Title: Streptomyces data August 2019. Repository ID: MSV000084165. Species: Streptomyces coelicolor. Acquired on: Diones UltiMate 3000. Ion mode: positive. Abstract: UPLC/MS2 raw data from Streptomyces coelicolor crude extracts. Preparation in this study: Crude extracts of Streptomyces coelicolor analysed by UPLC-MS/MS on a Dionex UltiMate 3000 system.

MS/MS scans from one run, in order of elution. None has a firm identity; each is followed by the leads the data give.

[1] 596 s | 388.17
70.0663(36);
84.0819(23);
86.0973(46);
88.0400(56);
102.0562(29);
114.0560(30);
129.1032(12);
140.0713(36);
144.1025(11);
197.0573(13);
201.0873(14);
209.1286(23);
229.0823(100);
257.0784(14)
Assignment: Low-mass fragments fit 114.0560 C5H8NO2+, 102.0562 C4H8NO2+, 88.0400 C3H6NO2+, 86.0973 C5H12N+, 84.0819 C5H10N+, 70.0663 C4H8N+. Often a marker: 86.0973 (leucine or isoleucine immonium), 84.0819 (lysine or pipecolate immonium), 70.0663 (proline immonium); isomers are possible. Formula: undetermined. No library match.

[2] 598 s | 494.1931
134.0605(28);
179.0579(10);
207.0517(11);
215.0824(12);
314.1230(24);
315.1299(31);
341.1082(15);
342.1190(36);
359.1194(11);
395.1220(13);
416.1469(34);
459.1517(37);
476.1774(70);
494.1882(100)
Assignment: Formula: undetermined. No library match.

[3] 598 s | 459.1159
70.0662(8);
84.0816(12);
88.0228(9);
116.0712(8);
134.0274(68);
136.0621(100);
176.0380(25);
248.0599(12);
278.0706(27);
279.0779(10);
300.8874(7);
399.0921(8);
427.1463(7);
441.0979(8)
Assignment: Low-mass fragments fit 116.0712 C5H10NO2+, 84.0816 C5H10N+, 70.0662 C4H8N+. Formula: undetermined. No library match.
